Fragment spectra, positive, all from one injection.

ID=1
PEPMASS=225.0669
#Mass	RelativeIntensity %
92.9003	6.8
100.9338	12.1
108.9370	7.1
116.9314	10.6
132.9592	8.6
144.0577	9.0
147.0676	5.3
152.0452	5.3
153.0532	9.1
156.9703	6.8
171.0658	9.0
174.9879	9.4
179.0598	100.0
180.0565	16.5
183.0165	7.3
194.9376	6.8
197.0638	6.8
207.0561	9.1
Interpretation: [M+H]+ of C13H8N2O2; best candidate, uncertain: phenazine-1-carboxylic acid, O=C(O)c1cccc2nc3ccccc3nc12. Estimated probability 0.56. Eluted at 139 s.
Ranked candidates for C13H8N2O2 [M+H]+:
  phenazine-1-carboxylic acid, O=C(O)c1cccc2nc3ccccc3nc12: 56%
  not listed: 44%
Peaks:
  179.0598 C12H7N2+ (loss of CH2O2)
  207.0561 C13H7N2O+ (loss of H2O)

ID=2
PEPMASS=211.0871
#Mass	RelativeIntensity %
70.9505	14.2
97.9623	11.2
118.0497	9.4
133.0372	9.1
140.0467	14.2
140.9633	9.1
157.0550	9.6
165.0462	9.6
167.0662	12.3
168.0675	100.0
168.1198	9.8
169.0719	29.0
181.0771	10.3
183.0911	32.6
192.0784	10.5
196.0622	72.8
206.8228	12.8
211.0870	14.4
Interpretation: Ion C13H11N2O+, likely [M+H]+ of C13H10N2O; structure open. This scan alone may not settle the call. Estimated probability 0.85. Eluted at 149 s.
Ranked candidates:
  Pyocyanin, C[n+]1c2ccccc2nc2c([O-])cccc21 as [M+H]+: 12%
  1-Methoxyphenazine, COc1cccc2nc3ccccc3nc12 as [M+H]+: 9%
  C[n+]1c2ccccc2nc2cc(O)ccc21 as [M]+: 6%
  not listed: 73%
Peaks:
  181.0771 C12H9N2+ (loss of CH2O)
  183.0911 C12H11N2+ (loss of CO)
  211.0870 C13H11N2O+ precursor

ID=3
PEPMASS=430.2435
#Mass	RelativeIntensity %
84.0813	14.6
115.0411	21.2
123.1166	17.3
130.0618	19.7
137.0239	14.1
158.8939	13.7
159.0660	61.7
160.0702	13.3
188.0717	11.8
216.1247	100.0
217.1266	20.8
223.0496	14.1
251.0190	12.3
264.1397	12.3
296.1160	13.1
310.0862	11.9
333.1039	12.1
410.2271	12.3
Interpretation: Tentative composition C21H36NO8+. This scan alone may not settle the call. Estimated probability 0.82. Eluted at 225 s.
Peaks:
  84.0813 C5H10N+
  123.1166 C9H15+
  137.0239 C7H5O3+
  159.0660 C7H11O4+
  188.0717 C11H10NO2+
  216.1247 C10H18NO4+

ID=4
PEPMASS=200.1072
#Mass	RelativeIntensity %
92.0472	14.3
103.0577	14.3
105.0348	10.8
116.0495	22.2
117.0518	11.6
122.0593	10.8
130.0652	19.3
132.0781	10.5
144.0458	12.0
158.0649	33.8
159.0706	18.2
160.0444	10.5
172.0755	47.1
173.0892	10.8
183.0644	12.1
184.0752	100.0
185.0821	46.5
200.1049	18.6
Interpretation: Neutral losses: C2H4 to 172.0755, C4H8 to 144.0458, C6H6 to 122.0593. Ranked ion formulas (unconfirmed): C13H14NO+ 0.95. The first would be C13H13NO as [M+H]+. Under C13H14NO+: assigned ions: 184.0752 C12H10NO+, 172.0755 C11H10NO+, 144.0458 C9H6NO+, 130.0652 C9H8N+, 122.0593 C7H8NO+, 116.0495 C8H6N+, 105.0348 C7H5O+. Eluted at 233 s.

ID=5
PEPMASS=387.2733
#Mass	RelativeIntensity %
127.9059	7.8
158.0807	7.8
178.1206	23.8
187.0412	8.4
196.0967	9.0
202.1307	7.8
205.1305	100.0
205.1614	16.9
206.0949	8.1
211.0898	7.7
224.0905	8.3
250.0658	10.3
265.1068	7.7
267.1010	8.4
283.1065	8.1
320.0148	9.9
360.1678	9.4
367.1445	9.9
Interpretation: Composition C20H36N4NaO2+; not identified further. This scan alone may not settle the call. Estimated probability 0.96. Eluted at 240 s.
Peaks:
  178.1206 C9H17NNaO+
  202.1307 C10H17N3Na+ (loss of C10H19NO2)
  205.1305 C10H18N2NaO+ (loss of C10H18N2O)

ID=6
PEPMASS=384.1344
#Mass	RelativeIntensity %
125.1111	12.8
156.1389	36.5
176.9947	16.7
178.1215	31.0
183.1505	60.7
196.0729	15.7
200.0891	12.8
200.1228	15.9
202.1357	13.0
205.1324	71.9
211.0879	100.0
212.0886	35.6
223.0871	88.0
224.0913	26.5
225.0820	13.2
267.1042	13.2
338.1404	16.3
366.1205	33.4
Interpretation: No confident match or formula. Eluted at 241 s.

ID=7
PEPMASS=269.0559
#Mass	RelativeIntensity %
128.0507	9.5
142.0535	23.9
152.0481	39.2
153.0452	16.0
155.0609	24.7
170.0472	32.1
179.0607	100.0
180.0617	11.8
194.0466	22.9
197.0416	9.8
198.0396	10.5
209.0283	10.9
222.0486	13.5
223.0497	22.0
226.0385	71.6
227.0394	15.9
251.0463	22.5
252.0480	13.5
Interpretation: [M+H]+ of C14H8N2O4, probably Phenazine-1,6-dicarboxylic acid, O=C(O)c1cccc2nc3c(C(=O)O)cccc3nc12. Class: Diazanaphthalenes. Estimated probability 0.75. Eluted at 256 s.
Ranked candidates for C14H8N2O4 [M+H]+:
  Phenazine-1,6-dicarboxylic acid, O=C(O)c1cccc2nc3c(C(=O)O)cccc3nc12: 75%
  phenazine-1,9-dicarboxylic acid, O=C(O)c1cccc2nc3cccc(C(=O)O)c3nc12: 5%
  not listed: 20%
Peaks:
  128.0507 C9H6N+ (loss of C5H3NO4)
  155.0609 C10H7N2+ (loss of C4H2O4)
  179.0607 C12H7N2+ (loss of C2H2O4)
  223.0497 C13H7N2O2+ (loss of CH2O2)

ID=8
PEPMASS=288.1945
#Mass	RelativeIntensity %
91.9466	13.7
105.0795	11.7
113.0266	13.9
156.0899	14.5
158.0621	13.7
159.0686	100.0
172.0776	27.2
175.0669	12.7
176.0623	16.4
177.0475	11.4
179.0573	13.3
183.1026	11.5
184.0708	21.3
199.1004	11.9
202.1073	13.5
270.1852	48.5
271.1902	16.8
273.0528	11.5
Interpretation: Tentative composition C18H26NO2+. Some main peaks are unassigned, so the spectrum may be mixed. Eluted at 289 s.

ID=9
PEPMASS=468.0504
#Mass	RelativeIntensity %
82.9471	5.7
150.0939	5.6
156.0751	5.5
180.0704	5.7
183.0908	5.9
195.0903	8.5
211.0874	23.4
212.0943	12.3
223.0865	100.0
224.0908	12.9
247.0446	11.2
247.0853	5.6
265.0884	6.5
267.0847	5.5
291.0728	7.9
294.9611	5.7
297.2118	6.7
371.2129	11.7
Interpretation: Tentative composition C23H16Cl2N3O4+. This scan alone may not settle the call. Estimated probability 0.77. Eluted at 295 s.
Peaks:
  223.0865 C14H11N2O+

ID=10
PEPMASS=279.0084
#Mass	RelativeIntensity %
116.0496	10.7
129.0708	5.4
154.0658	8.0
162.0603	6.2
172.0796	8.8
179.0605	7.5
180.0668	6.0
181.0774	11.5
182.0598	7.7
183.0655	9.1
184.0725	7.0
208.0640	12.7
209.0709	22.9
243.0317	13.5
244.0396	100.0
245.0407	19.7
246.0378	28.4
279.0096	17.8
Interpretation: Ion C13H9Cl2N2O+, likely [M+H]+ of C13H8Cl2N2O; structure open. Estimated probability 0.88. Eluted at 299 s.
Peaks:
  116.0496 C8H6N+ (loss of C5H3Cl2NO)
  129.0708 C10H9+ (loss of C3Cl2N2O)
  154.0658 C11H8N+ (loss of C2HCl2NO)
  179.0605 C12H7N2+ (loss of CH2Cl2O)
  181.0774 C12H9N2+ (loss of CCl2O)
  182.0598 C12H8NO+ (loss of CHCl2N)
  209.0709 C13H9N2O+ (loss of Cl2)
  243.0317 C13H8ClN2O+ (loss of HCl)
  279.0096 C13H9Cl2N2O+ precursor

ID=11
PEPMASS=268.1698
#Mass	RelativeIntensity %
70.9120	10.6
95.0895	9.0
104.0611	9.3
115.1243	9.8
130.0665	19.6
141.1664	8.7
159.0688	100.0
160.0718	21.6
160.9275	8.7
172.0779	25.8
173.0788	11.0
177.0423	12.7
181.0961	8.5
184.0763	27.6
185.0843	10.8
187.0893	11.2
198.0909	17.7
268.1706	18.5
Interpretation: Ion C18H22NO+, likely [M+H]+ of C18H21NO; structure open. Class: Quinolines and derivatives. Estimated probability 0.82. Eluted at 323 s.
Ranked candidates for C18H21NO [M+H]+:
  CCCC(C)=C1CC1c1[nH]c2ccccc2c(=O)c1C: 4%
  CCCCC=C1CC1c1[nH]c2ccccc2c(=O)c1C: 3%
  2-nona-3,6-dienyl-1H-quinolin-4-one, CCC=CCC=CCCc1cc(=O)c2ccccc2[nH]1: 3%
  not listed: 90%
Peaks:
  130.0665 C9H8N+ (loss of C9H14O)
  184.0763 C12H10NO+ (loss of C6H12)
  198.0909 C13H12NO+ (loss of C5H10)
  268.1706 C18H22NO+ precursor

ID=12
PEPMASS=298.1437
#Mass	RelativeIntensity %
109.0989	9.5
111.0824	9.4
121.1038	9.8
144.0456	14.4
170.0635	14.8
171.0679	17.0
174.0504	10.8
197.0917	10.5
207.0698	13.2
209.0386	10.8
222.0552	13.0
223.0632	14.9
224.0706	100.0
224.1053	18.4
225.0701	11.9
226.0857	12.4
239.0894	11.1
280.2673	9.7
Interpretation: Ion C18H20NO3+, likely [M+H]+ of C18H19NO3; structure open. Estimated probability 0.83. Eluted at 344 s.
Peaks:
  144.0456 C9H6NO+ (loss of C9H14O2)
  224.0706 C14H10NO2+ (loss of C4H10O)
  224.1053 C15H14NO+ (loss of C3H6O2)
  226.0857 C14H12NO2+ (loss of C4H8O)

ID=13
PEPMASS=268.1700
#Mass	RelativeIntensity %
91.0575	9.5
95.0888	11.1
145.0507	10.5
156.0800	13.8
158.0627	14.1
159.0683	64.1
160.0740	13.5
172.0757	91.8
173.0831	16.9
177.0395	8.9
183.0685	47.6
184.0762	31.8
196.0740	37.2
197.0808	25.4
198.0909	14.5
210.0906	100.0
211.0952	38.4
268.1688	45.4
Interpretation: Ranked ion formulas (unconfirmed): C18H22NO+ 0.94. The first would be C18H21NO as [M+H]+. Under C18H22NO+: main product ions: 210.0906 C14H12NO+, 198.0909 C13H12NO+, 184.0762 C12H10NO+, 172.0757 C11H10NO+, 156.0800 C11H10N+. Eluted at 354 s.

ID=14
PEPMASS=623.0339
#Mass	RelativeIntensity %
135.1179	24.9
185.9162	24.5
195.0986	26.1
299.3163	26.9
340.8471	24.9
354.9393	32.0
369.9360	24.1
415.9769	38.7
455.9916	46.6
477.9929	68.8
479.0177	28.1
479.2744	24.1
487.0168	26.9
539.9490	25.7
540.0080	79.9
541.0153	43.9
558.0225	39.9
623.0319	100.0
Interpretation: Fragments with one fitting formula: 135.1179 C10H15+. Eluted at 381 s.

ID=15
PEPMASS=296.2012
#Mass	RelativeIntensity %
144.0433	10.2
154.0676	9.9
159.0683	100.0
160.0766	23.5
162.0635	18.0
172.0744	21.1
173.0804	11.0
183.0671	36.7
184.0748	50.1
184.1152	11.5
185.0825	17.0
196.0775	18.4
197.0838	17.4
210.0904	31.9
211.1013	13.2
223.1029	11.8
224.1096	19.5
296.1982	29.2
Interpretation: Ranked ion formulas (unconfirmed): C20H26NO+ 0.88. The first would be C20H25NO as [M+H]+. Under C20H26NO+: assigned ions: 210.0904 C14H12NO+, 184.0748 C12H10NO+, 172.0744 C11H10NO+, 160.0766 C10H10NO+, 144.0433 C9H6NO+. Eluted at 383 s.

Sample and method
Organism listed for the study: Homo sapiens
Instrument: maXis
Preparation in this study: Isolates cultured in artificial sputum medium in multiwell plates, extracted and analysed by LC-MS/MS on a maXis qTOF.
Medium: artificial sputum medium
Material: culture
Project: CF Strains ASM Media
Accession: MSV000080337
